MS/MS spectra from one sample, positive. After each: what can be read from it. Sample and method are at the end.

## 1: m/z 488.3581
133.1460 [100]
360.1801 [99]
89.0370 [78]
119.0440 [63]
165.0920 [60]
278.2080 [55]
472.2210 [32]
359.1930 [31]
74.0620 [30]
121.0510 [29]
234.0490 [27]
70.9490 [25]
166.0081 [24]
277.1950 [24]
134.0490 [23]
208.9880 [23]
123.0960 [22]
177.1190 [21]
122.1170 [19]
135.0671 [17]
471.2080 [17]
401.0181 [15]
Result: The ion is C26H50NO7+. This scan alone may not settle the call. Much of the strong signal is not assigned to this ion. Retention time: 14.5 min.

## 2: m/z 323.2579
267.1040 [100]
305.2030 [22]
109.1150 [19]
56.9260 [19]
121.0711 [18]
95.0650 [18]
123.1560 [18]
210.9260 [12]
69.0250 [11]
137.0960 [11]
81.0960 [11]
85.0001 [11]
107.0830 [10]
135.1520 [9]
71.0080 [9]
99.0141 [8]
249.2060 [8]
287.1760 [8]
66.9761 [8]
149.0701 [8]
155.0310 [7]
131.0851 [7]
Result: Unassigned. Retention time: 14.5 min.

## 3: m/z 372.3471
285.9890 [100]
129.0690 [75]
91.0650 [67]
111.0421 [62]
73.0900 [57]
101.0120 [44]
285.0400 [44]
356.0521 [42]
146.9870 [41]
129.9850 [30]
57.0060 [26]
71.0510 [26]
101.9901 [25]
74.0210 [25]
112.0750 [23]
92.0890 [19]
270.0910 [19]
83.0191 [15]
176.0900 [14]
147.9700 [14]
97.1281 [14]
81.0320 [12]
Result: Tentative composition C22H46NO3+. Much of the strong signal is not assigned to this ion. Retention time: 14.5 min.

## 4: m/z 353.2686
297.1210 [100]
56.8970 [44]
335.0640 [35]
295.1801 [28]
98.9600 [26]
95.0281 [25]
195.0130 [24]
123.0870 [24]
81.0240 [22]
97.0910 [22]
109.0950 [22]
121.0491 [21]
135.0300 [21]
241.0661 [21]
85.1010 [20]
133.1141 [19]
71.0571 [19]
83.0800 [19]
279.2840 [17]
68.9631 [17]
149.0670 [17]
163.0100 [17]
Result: Unassigned. Retention time: 14.5 min.

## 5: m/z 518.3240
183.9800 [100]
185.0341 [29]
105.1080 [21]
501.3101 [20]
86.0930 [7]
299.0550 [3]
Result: The ion is C26H49NO7P+. This scan alone may not settle the call. Retention time: 14.5 min.

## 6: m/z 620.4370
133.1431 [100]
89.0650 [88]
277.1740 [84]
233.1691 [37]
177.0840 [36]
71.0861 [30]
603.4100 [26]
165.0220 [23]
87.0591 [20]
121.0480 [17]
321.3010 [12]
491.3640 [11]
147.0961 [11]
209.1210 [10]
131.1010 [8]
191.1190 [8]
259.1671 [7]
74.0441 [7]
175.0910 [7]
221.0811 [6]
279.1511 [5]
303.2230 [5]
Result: The ion is C32H62NO10+. This scan alone may not settle the call. Much of the strong signal is not assigned to this ion. Retention time: 14.5 min.

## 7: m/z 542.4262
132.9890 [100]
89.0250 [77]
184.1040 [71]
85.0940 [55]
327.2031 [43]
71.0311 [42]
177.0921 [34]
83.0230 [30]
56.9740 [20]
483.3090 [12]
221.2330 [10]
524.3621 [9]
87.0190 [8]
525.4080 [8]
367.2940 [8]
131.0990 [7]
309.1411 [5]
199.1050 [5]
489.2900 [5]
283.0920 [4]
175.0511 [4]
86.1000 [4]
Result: The ion is C27H60NO9+. This scan alone may not settle the call. Much of the strong signal is not assigned to this ion. Retention time: 14.5 min.

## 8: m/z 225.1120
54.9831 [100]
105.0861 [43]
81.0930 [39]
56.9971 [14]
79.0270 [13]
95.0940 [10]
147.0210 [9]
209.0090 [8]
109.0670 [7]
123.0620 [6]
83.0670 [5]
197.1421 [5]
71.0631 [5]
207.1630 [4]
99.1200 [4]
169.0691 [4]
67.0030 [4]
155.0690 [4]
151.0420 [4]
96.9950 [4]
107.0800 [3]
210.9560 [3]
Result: The ion is C12H17O4+. This scan alone may not settle the call. Retention time: 14.5 min.

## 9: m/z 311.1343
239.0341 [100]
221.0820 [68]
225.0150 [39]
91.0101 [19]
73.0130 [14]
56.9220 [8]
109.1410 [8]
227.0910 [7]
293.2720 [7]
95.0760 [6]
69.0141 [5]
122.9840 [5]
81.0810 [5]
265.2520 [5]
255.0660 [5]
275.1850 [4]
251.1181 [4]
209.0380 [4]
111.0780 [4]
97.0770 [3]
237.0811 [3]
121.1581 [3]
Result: Likely siloxane background ion. This scan alone may not settle the call. Estimated probability 0.93. Retention time: 14.5 min.

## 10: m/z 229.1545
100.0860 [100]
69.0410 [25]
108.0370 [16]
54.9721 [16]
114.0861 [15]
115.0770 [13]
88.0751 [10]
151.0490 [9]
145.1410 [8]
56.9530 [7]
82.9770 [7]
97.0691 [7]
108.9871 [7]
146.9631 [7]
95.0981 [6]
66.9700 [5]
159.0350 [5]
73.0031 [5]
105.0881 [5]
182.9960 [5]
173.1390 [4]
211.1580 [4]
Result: Tentative composition C11H21N2O3+. This scan alone may not settle the call. Much of the strong signal is not assigned to this ion. Retention time: 14.5 min.

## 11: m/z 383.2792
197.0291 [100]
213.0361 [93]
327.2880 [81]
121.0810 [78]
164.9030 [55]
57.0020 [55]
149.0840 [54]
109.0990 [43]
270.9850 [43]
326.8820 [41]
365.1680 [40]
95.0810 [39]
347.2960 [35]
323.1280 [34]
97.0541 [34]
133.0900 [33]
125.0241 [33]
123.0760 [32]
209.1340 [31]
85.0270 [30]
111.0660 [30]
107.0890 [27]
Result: Tentative composition C22H39O5+. Retention time: 14.5 min.

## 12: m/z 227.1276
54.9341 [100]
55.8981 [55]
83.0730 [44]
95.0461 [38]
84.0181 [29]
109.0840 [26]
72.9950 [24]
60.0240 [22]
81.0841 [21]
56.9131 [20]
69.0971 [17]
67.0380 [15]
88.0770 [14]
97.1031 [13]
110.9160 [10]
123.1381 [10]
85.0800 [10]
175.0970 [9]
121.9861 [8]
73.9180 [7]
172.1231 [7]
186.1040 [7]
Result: The ion is C12H19O4+. This scan alone may not settle the call. Much of the strong signal is not assigned to this ion. Retention time: 14.5 min.

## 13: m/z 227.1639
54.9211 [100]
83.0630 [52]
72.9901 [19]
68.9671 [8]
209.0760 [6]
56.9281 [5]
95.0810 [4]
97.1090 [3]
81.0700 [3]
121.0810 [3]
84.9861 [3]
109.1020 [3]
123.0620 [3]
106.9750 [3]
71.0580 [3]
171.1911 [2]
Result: Tentative composition C13H23O3+. The call may need more than this one scan. Much of the strong signal is not assigned to this ion. Retention time: 14.5 min.

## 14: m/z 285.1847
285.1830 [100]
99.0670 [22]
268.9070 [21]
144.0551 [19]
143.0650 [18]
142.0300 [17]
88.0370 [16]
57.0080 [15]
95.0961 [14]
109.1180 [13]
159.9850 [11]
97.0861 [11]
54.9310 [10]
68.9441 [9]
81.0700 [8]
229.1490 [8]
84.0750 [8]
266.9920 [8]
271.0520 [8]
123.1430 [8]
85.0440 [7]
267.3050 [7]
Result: Unassigned. Retention time: 14.5 min.

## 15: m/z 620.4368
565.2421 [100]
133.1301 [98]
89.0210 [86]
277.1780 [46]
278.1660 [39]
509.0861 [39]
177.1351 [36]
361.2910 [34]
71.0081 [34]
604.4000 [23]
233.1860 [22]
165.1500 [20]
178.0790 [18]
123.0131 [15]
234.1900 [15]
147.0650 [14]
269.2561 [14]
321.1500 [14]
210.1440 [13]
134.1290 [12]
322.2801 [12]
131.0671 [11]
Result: The ion is C32H62NO10+. This scan alone may not settle the call. Much of the strong signal is not assigned to this ion. Retention time: 14.6 min.

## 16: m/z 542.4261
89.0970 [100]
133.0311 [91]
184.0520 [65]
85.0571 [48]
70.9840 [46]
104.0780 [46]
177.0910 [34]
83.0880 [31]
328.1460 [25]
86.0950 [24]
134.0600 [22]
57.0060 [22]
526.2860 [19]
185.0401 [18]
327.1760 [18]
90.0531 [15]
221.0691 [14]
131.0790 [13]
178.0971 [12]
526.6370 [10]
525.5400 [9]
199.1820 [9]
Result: Tentative composition C27H60NO9+. This scan alone may not settle the call. Much of the strong signal is not assigned to this ion. Retention time: 14.6 min.

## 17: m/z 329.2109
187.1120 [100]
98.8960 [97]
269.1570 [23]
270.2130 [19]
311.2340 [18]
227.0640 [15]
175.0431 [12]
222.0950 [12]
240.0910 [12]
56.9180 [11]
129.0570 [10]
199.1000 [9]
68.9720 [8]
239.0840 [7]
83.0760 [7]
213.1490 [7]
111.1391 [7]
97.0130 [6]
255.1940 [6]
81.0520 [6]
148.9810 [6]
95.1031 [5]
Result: Tentative composition C21H29O3+. Retention time: 14.6 min.

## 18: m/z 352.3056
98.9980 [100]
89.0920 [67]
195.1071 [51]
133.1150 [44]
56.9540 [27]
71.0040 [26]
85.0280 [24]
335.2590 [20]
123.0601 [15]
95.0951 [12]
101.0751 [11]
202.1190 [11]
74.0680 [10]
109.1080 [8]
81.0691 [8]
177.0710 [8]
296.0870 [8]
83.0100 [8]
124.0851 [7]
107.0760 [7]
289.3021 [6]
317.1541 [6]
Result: No confident match or formula. Retention time: 14.6 min.

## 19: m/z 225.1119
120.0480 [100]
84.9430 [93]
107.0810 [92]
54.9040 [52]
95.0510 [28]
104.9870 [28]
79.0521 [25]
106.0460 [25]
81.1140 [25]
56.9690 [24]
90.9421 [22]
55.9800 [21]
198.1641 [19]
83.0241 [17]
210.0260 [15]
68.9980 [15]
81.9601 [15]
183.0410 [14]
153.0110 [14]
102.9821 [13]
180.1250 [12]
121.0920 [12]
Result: The ion is C12H17O4+. This scan alone may not settle the call. Much of the strong signal is not assigned to this ion. Retention time: 14.6 min.

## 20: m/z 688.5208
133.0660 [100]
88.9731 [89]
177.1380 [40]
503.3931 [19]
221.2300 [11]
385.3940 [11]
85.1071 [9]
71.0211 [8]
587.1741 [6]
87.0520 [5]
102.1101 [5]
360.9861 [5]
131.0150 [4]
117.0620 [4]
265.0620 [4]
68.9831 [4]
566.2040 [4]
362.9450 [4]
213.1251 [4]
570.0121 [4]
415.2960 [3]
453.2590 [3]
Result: Tentative composition C34H74NO12+. This scan alone may not settle the call. Much of the strong signal is not assigned to this ion. Retention time: 14.6 min.

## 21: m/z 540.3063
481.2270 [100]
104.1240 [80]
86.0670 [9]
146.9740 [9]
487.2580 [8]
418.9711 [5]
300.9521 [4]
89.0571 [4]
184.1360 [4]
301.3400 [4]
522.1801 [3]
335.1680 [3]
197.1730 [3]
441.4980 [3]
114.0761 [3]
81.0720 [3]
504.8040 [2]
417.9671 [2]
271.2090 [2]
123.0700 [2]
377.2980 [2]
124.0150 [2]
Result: Tentative composition C26H48NNaO7P+. This ion alone may not settle the call. Much of the strong signal is not assigned to this ion. Retention time: 14.6 min.

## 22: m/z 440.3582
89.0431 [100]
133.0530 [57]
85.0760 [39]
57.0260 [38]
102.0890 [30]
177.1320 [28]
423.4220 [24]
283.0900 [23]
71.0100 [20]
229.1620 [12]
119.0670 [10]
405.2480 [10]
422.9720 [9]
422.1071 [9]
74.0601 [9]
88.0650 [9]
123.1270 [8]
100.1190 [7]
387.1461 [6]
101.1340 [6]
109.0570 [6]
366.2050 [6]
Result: Tentative composition C22H50NO7+. This scan alone may not settle the call. Retention time: 14.6 min.

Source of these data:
Source: Homo sapiens
Mass spectrometer: Orbitrap Eclipse
Preparation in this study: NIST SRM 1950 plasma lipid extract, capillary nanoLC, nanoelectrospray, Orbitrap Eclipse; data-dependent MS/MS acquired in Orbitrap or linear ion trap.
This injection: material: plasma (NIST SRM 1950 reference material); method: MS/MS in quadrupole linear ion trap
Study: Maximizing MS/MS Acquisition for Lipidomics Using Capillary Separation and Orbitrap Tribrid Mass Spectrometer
Tags: lipidomics, nanoLC, tribrid instrument
